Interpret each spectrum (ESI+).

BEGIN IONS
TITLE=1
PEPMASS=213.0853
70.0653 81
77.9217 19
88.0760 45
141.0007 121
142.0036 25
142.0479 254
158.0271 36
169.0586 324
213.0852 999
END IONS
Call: Fragments with one fitting formula: 88.0760 C4H10NO+, 70.0653 C4H8N+. Commonly read as 70.0653 (proline immonium), though other structures fit. No formula scored well. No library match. Retention 8.6 min. Collision energy 30.

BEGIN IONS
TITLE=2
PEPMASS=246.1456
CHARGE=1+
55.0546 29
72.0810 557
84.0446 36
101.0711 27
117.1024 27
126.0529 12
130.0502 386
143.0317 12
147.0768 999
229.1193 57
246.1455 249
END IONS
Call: Tentatively H-Val-Gln-OH, CC(C)C(N)C(=O)NC(CCC(N)=O)C(=O)O or a related isomer (C10H19N3O4, [M+H]+). Likely class: Carboxylic acids and derivatives. Retention 8.5 min. Collision energy 30.
Assigned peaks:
- m/z 72.0810 C4H10N+
- m/z 130.0502 C5H8NO3+
- m/z 147.0768 C5H11N2O3+ loss of C5H9NO
- m/z 229.1193 C10H17N2O4+ loss of NH3
- m/z 246.1455 precursor
Candidates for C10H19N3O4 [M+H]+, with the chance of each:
- H-Val-Gln-OH, CC(C)C(N)C(=O)NC(CCC(N)=O)C(=O)O, p=65%
- other, p=35%

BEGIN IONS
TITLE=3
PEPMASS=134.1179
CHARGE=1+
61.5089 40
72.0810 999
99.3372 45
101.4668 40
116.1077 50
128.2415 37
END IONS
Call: Ion C6H16NO2+, likely [M+H]+ of C6H15NO2; structure open. Retention 8.6 min. Collision energy 30.
Assigned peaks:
- m/z 72.0810 C4H10N+ loss of C2H6O2
- m/z 116.1077 C6H14NO+ loss of H2O

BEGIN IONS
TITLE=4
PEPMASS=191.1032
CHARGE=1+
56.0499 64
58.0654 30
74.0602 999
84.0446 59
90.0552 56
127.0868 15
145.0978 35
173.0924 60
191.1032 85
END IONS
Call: Tentatively H-thr-ala-oh, CC(NC(=O)C(N)C(C)O)C(=O)O or a related isomer (C7H14N2O4, [M+H]+). Likely class: Carboxylic acids and derivatives. Retention 8.6 min. Collision energy 30.
Assigned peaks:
- m/z 56.0499 C3H6N+
- m/z 74.0602 C3H8NO+
- m/z 84.0446 C4H6NO+
- m/z 90.0552 C3H8NO2+
- m/z 173.0924 C7H13N2O3+ loss of H2O
- m/z 191.1032 precursor
Candidates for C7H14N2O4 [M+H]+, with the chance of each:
- H-thr-ala-oh, CC(NC(=O)C(N)C(C)O)C(=O)O, p=65%
- other, p=35%

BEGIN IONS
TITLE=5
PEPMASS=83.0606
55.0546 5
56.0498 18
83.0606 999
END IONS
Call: Ion C4H7N2+, likely [M+H]+ of C4H6N2; structure open. A better scan would help confirm this. Retention 8.6 min. Collision energy 30.
Assigned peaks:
- m/z 56.0498 C3H6N+ loss of HCN
- m/z 83.0606 precursor
Candidates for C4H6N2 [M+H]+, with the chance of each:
- Fomepizole, Cc1cn[nH]c1, p=31%
- 4-methylimidazole, Cc1cnc[nH]1, p=5%
- N-methylpyrazole, Cn1cccn1, p=3%
- 5-methyl-1H-pyrazole, Cc1ccn[nH]1, p=3%
- 1-Methylimidazole, Cn1ccnc1, p=3%
- other, p=55%

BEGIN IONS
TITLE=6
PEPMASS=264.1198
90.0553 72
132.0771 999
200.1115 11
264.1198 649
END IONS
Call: Best ion formula, uncertain: C9H18N3O6+. Retention 8.7 min. Collision energy 30.
Assigned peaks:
- m/z 90.0553 C3H8NO2+
- m/z 132.0771 C4H10N3O2+
- m/z 264.1198 precursor

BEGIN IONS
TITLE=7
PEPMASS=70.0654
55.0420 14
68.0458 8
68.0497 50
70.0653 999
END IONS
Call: Ion C4H8N+, likely [M+H]+ of C4H7N; structure open. Retention 8.5 min. Collision energy 30.

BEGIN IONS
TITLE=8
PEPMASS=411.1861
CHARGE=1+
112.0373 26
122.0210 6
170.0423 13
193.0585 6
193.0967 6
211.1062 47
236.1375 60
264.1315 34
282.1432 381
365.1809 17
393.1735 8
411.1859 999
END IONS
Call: Best ion formula, uncertain: C16H28N4NaO7+. Retention 8.5 min. Collision energy 30.
Assigned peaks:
- m/z 112.0373 C3H7NNaO2+
- m/z 211.1062 C8H16N2NaO3+
- m/z 236.1375 C10H19N3NaO2+
- m/z 282.1432 C11H21N3NaO4+
- m/z 365.1809 C15H26N4NaO5+ loss of CH2O2
- m/z 411.1859 precursor

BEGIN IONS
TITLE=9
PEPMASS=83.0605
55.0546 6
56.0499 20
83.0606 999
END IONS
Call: Ion C4H7N2+, likely [M+H]+ of C4H6N2; structure open. Retention 8.6 min. Collision energy 30.
Assigned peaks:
- m/z 56.0499 C3H6N+ loss of HCN
- m/z 83.0606 precursor
Candidates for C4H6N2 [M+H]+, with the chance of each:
- Fomepizole, Cc1cn[nH]c1, p=35%
- 4-methylimidazole, Cc1cnc[nH]1, p=5%
- N-methylpyrazole, Cn1cccn1, p=4%
- 5-methyl-1H-pyrazole, Cc1ccn[nH]1, p=3%
- 1-Methylimidazole, Cn1ccnc1, p=3%
- other, p=50%

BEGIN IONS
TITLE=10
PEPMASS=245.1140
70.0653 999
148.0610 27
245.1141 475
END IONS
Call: [M+H]+ of C10H16N2O5; probably Prolylglutamic acid, O=C(O)CCC(NC(=O)C1CCCN1)C(=O)O or a near isomer. Likely class: Carboxylic acids and derivatives. Retention 8.6 min. Collision energy 30.
Assigned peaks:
- m/z 70.0653 C4H8N+
- m/z 245.1141 precursor
Candidates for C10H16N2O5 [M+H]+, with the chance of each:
- Prolylglutamic acid, O=C(O)CCC(NC(=O)C1CCCN1)C(=O)O, p=80%
- other, p=20%

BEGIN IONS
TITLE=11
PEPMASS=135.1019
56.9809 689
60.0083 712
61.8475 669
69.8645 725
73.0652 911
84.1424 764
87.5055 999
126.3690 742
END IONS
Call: Ion C6H15O3+, likely [M+H]+ of C6H14O3; structure open. Some main peaks are unassigned, so the spectrum may be mixed. Retention 8.6 min. Collision energy 30.

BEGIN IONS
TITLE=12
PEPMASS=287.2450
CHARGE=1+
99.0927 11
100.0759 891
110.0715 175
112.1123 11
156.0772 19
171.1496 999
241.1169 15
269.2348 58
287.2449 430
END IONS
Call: [M+H]+ of C14H30N4O2, probably N1,N12-Diacetylspermine, CC(=O)NCCCNCCCCNCCCNC(C)=O. Likely class: Carboximidic acids and derivatives. Retention 8.6 min. Collision energy 30.
Assigned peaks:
- m/z 100.0759 C5H10NO+ (*CCCNC(C)=O)
- m/z 110.0715 C5H8N3+
- m/z 171.1496 C9H19N2O+ (*CCCCNCCCNC(C)=O)
- m/z 269.2348 C14H29N4O+ loss of H2O
- m/z 287.2449 precursor
Candidates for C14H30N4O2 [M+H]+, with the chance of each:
- N1,N12-Diacetylspermine, CC(=O)NCCCNCCCCNCCCNC(C)=O, p=72%
- other, p=28%

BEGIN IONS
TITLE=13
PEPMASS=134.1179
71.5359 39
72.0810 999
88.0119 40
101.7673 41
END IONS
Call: Ion C6H16NO2+, likely [M+H]+ of C6H15NO2; structure open. A better scan would help confirm this. Retention 8.6 min. Collision energy 30.
Assigned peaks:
- m/z 72.0810 C4H10N+ loss of C2H6O2
Candidates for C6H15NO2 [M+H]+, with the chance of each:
- 2-(2-(Dimethylamino)ethoxy)ethanol, CN(C)CCOCCO, p=19%
- 2-(3-amino-2-methylpropoxy)ethanol, CC(CN)COCCO, p=3%
- other, p=78%

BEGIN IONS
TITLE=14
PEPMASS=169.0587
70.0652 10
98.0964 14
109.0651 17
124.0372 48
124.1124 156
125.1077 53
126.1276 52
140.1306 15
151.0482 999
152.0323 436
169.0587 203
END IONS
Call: [M+Na]+ of C5H10N2O3, probably Glutamine, NC(=O)CCC(N)C(=O)O. Likely class: Carboxylic acids and derivatives. Retention 8.7 min. Collision energy 30.
Assigned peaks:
- m/z 124.0372 C4H7NNaO2+ loss of CH3NO
- m/z 151.0482 C5H8N2NaO2+ loss of H2O
- m/z 152.0323 C5H7NNaO3+ loss of NH3
- m/z 169.0587 precursor
Candidates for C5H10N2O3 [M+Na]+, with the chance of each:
- Glutamine, NC(=O)CCC(N)C(=O)O, p=86%
- Isoglutamine, NC(=O)C(N)CCC(=O)O, p=3%
- other, p=11%

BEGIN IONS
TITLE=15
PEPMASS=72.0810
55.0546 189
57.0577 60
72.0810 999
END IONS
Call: Composition C4H10N+; not identified further. May be an in-source fragment. Retention 8.6 min. Collision energy 30.
Assigned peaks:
- m/z 55.0546 C4H7+ loss of NH3
- m/z 72.0810 precursor

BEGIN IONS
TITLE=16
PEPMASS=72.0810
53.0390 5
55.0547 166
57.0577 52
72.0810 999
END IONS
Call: Composition C4H10N+; not identified further. May be an in-source fragment. Retention 8.7 min. Collision energy 30.
Assigned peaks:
- m/z 55.0547 C4H7+ loss of NH3
- m/z 72.0810 precursor

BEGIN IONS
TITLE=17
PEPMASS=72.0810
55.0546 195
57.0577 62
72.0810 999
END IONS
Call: Composition C4H10N+; not identified further. May be an in-source fragment. Retention 8.6 min. Collision energy 30.
Assigned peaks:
- m/z 55.0546 C4H7+ loss of NH3
- m/z 72.0810 precursor

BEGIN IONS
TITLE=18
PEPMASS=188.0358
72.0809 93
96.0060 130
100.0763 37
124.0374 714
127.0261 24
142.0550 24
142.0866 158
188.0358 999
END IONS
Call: [M+Na]+ of C5H11NO3S; probably Methionine sulfoxide, C[S+]([O-])CCC(N)C(=O)O or a near isomer. Retention 8.6 min. Collision energy 30.
Assigned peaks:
- m/z 72.0809 C4H10N+
- m/z 96.0060 C2H3NNaO2+ loss of C3H8OS
- m/z 100.0763 C5H10NO+ loss of HNaO2S
- m/z 124.0374 C4H7NNaO2+ loss of CH4OS
- m/z 188.0358 precursor
Candidates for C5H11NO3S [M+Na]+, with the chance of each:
- Methionine sulfoxide, C[S+]([O-])CCC(N)C(=O)O, p=21%
- other, p=79%

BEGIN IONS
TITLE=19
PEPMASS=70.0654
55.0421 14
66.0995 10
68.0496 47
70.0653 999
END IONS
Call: Ion C4H8N+, likely [M+H]+ of C4H7N; structure open. Retention 8.6 min. Collision energy 30.

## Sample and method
Organism or sample type: Homo sapiens
Instrument: Thermo Q Exactive Plus Orbitrap
Material: jejunum lumen supernatant
Method: HILIC, positive mode
Time: time point 15
Run details: factor: Time point 15
Study: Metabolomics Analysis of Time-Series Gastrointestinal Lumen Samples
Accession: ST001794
